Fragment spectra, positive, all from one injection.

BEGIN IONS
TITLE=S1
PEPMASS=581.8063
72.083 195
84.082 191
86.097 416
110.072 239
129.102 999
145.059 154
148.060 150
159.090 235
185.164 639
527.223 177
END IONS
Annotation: Fragments with one fitting formula: 86.097 C5H12N+. Often a marker: 86.097 (leucine or isoleucine immonium); isomers are possible. No confident formula. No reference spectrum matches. tR 3.0 min.

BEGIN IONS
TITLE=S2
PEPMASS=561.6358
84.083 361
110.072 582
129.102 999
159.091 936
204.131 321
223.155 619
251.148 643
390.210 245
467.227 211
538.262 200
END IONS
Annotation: Fragments with one fitting formula: 159.091 C10H11N2+. Often a marker: 159.091 (tryptophan immonium); isomers are possible. No confident formula. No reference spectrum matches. tR 3.3 min.

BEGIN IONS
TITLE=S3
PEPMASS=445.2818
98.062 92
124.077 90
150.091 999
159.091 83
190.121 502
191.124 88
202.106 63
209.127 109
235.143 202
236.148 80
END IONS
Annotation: Fragments with one fitting formula: 159.091 C10H11N2+, 124.077 C7H10NO+. No confident formula. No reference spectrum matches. tR 3.4 min.

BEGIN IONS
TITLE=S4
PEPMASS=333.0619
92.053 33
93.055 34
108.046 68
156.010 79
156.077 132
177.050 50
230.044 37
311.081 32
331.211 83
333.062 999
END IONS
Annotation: [M+Na]+ of C12H14N4O4S; best candidate, uncertain: Sulfadimethoxine, COc1cc(NS(=O)(=O)c2ccc(N)cc2)nc(OC)n1. Likely class: Benzene and substituted derivatives. Confidence 0.63. tR 3.8 min.
Structure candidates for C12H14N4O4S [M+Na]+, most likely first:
- Sulfadimethoxine, COc1cc(NS(=O)(=O)c2ccc(N)cc2)nc(OC)n1 63%
- Sulfadoxine, COc1ncnc(NS(=O)(=O)c2ccc(N)cc2)c1OC 13%
- sulphamoprine, COc1cc(OC)nc(NS(=O)(=O)c2ccc(N)cc2)n1 4%
- other 20%
Fragment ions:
- 333.062 = C12H14N4NaO4S+ (precursor)
- 177.050 = C6H8N3NaO2+•
- 156.077 = C6H10N3O2+
- 156.010 = C4H7NNaO2S+
- 93.055 = C3H9O3+
- 92.053 = C3H10NS+

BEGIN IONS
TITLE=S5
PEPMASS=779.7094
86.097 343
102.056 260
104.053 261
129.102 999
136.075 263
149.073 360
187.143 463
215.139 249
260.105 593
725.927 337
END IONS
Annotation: Fragments with one fitting formula: 102.056 C4H8NO2+, 86.097 C5H12N+. Often a marker: 86.097 (leucine or isoleucine immonium); isomers are possible. No confident formula. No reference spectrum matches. tR 3.9 min.

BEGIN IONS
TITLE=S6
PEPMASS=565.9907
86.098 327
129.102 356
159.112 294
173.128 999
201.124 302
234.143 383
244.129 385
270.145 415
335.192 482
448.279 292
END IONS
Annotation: No confident formula. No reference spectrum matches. tR 4.1 min.

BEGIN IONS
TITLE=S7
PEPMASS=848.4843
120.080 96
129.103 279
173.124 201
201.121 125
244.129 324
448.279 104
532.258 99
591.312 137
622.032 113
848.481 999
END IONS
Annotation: Fragments with one fitting formula: 129.103 C6H13N2O+, 120.080 C8H10N+. Often a marker: 120.080 (phenylalanine immonium); isomers are possible. No confident formula. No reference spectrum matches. tR 4.1 min.

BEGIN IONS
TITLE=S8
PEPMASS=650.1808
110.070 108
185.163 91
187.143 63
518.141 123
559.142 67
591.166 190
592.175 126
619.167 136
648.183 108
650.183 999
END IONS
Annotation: Mass differences fit C5H8O4 to 518.141. No confident formula. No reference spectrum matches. tR 4.3 min.

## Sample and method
Organism or sample type: Mus musculus
Acquired on: impact
Preparation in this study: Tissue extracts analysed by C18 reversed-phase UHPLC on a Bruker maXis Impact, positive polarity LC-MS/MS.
This injection: treatment: Candida colonization; material: vagina; method: C18 RP-UHPLC positive maXis Impact
Tags: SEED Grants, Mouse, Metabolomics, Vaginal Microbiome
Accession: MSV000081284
